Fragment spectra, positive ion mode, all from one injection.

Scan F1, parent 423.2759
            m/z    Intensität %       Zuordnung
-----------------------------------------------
       130.0671              15
       145.1075              15
       159.1169              20       C12H15+
       165.1270              16      C11H17O+
       293.1832              14
       341.2495              13 C23H33O2+ (CH6O4 lost)
       369.2423              26 C24H33O3+ (3 H2O lost)
       387.2548              16 C24H35O4+ (2 H2O lost)
       389.2809              14
       405.2657             100 C24H37O5+ (H2O lost)
       406.2701              35
       421.2195              14
       421.3069              16
       423.2747              89 C24H39O6+ precursor
Interpretation: Best ion formula, uncertain: C24H39O6+. Estimated probability 0.60. Retention 330 s.

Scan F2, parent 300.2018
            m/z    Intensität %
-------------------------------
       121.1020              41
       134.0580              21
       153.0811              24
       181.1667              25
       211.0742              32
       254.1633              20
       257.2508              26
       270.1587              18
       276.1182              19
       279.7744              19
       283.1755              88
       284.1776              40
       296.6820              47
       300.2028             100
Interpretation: Best ion formula, uncertain: C16H30NO2S+. A better scan would help confirm this. Retention 331 s.

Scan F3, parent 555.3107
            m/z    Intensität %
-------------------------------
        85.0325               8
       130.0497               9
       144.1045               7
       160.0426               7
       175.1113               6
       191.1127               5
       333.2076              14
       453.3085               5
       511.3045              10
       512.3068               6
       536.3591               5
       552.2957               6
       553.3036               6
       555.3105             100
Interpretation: Precursor loses HNCO to 512.3068. Formula: undetermined. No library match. Retention 332 s.

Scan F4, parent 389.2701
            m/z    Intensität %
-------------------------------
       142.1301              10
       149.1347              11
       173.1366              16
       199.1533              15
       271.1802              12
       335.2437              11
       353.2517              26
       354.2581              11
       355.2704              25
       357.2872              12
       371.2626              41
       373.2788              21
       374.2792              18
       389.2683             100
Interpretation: Best ion formula, uncertain: C24H37O4+. Possibly formed in the source. Retention 334 s.

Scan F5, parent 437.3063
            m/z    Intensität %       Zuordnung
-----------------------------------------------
       119.0854              12        C9H11+
       145.1013              17       C11H13+
       159.1188              34       C12H15+
       160.1215              11
       161.1315              11
       173.1330              17       C13H17+
       175.1519              12
       185.1348              24       C14H17+
       187.1479              23       C14H19+
       203.1415              14
       217.1194              10
       249.1494              19 C15H21O3+ (C14H20 lost)
       419.2983              16 C29H39O2+ (H2O lost)
       437.3075             100 C29H41O3+ precursor
Interpretation: Best ion formula, uncertain: C29H41O3+. Estimated probability 0.84. Retention 335 s.

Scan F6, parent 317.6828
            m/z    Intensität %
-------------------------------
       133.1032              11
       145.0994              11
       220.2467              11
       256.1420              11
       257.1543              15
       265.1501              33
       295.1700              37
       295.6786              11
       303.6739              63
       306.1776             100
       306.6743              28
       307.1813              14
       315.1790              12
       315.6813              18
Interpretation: Formula: undetermined. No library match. Retention 335 s.

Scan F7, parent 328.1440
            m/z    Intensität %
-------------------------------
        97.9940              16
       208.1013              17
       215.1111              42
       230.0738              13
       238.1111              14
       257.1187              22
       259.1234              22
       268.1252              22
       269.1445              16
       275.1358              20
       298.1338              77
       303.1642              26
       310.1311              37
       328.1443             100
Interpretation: Precursor loses CH2O to 298.1338, C2H4O2 to 268.1252. Formula: undetermined. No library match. Retention 337 s.

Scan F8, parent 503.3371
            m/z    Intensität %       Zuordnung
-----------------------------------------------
       161.1331              12       C12H17+
       175.1496              13       C13H19+
       199.1503              11       C15H19+
       205.1590              12      C14H21O+
       235.1721              17     C15H23O2+
       421.3113              16 C29H41O2+ (CH6O4 lost)
       439.3185              30 C29H43O3+ (CH2O2 + H2O lost)
       457.3293              13 C29H45O4+ (CH2O2 lost)
       467.3146              17 C30H43O4+ (2 H2O lost)
       469.3341              14
       485.3270             100 C30H45O5+ (H2O lost)
       486.3303              26
       487.3412              22
       503.3392              20 C30H47O6+ precursor
Interpretation: Likely formula C30H46O6 ([M+H]+, ion C30H47O6+). Likely class: Prenol lipids. Estimated probability 0.85. Retention 340 s.

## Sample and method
Organism or sample type: Mus musculus
Instrument: maXis
Study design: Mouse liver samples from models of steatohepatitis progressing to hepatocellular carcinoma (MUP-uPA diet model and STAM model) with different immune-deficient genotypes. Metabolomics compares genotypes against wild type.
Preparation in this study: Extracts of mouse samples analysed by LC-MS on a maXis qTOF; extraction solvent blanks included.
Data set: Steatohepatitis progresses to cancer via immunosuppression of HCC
